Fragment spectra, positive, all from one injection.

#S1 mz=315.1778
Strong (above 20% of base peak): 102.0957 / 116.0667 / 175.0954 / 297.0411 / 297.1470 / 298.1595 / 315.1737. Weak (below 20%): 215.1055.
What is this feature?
Tentative composition C19H24NO3+. The selected precursor is its M+1 isotope peak. Retention 2.3 min.

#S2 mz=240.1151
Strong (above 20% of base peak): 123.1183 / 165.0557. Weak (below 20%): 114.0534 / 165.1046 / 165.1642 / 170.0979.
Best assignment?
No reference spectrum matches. Formula: undetermined. Fragments with one fitting formula: 123.1183 C9H15+. Retention 2.3 min.

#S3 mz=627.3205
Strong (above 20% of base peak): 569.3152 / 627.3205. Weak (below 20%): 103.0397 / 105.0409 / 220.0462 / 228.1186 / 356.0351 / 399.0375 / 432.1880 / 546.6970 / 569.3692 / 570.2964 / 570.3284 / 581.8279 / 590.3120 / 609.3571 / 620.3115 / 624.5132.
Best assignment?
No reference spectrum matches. Formula: undetermined. Retention 3.0 min.

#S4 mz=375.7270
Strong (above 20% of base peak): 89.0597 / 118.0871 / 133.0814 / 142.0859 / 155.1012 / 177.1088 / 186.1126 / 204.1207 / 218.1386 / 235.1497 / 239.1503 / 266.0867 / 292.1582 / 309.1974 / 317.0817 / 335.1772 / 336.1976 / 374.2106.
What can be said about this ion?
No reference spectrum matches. Formula: undetermined. Fragments with one fitting formula: 118.0871 C5H12NO2+, 89.0597 C4H9O2+. Retention 3.1 min.

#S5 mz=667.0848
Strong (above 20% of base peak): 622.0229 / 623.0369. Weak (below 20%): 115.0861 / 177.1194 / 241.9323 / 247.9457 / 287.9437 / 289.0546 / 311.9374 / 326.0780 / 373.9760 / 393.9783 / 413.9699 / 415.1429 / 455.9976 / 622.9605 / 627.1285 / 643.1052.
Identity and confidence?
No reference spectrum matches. Formula: undetermined. Neutral losses: C2H7N to 622.0229. Fragments with one fitting formula: 115.0861 C5H11N2O+. Retention 3.2 min.

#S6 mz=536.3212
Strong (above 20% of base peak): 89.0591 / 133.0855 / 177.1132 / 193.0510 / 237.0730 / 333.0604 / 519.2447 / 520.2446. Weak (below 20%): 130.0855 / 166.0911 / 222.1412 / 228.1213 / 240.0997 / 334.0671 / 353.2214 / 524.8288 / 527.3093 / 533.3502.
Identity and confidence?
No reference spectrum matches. Formula: undetermined. Fragments with one fitting formula: 89.0591 C4H9O2+. Retention 3.5 min.

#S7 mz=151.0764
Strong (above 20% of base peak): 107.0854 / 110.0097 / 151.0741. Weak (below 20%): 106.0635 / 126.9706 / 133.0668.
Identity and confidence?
Likely formula C9H10O2 ([M+H]+, ion C9H11O2+). Estimated probability 0.87. Retention 4.0 min.
Annotated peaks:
- 151.0741 = precursor
- 107.0854 = C8H11+ (CO2 lost)
Structure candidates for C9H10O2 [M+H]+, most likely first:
- Hydrocinnamic acid, O=C(O)CCc1ccccc1, p=26%
- other, p=74%

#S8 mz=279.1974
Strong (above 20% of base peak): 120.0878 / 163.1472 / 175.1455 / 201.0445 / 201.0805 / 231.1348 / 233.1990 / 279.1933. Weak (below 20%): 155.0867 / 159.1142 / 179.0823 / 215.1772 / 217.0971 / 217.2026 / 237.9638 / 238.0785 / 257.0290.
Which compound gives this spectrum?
Tentative composition C17H27O3+. A better scan would help confirm this. Retention 4.5 min.

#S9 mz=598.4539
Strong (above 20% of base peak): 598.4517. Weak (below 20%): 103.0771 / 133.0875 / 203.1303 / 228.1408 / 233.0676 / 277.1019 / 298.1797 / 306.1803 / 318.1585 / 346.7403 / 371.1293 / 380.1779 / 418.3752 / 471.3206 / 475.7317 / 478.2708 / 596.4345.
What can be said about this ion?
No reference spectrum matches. Formula: undetermined. Fragments with one fitting formula: 103.0771 C5H11O2+. Retention 4.9 min.

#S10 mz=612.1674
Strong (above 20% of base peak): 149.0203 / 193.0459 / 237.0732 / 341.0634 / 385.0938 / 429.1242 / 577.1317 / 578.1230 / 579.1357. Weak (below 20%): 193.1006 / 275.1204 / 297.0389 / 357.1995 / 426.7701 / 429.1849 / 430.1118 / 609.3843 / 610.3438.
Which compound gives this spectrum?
Tentative composition C30H30NO13+. Estimated probability 0.57. Retention 5.1 min.
Annotated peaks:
- 578.1230 = C29H24NO12+ (CH6O lost)
- 577.1317 = C30H25O12+ (H2O + NH3 lost)
- 341.0634 = C18H13O7+
- 297.0389 = C16H9O6+
- 237.0732 = C12H13O5+
- 193.1006 = C15H13+

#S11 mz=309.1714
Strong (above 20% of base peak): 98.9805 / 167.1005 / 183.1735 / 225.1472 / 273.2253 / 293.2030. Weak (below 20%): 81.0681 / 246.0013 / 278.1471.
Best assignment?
Tentative composition C14H29O5S+. A better scan would help confirm this. Retention 5.4 min.

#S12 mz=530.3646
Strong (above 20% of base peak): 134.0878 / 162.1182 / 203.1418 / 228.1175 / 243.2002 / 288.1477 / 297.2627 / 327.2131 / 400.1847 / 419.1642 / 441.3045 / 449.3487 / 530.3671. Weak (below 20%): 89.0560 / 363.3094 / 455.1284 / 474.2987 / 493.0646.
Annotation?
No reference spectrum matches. Formula: undetermined. Neutral losses: C4H8 to 474.2987. Retention 5.7 min.

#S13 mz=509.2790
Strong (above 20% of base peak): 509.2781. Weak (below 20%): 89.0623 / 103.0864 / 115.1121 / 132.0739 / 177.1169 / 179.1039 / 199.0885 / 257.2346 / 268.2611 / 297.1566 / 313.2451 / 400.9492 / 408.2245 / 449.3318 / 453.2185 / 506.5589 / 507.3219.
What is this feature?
Tentative composition C29H43NaO4P+. This ion alone may not settle the call. Retention 7.3 min.

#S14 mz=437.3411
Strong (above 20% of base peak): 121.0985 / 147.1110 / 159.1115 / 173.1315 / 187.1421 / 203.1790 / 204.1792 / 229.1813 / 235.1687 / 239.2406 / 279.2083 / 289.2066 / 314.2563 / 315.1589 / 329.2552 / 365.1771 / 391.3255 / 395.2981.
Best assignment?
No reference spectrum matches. Formula: undetermined. Fragments with one fitting formula: 147.1110 C6H15N2O2+. Retention 7.5 min.

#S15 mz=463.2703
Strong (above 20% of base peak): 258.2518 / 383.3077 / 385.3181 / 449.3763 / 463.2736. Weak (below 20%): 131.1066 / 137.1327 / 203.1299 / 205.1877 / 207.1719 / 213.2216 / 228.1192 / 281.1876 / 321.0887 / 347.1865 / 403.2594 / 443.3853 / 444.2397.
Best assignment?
Tentative composition C21H44NaO7S+. This ion alone may not settle the call. Some main peaks are unassigned, so the spectrum may be mixed. Retention 7.5 min.

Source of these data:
Organism: Homo sapiens
Instrument: maXis
Preparation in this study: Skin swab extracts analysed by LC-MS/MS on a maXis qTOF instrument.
Material: skin swab extract
Title: skin swabs
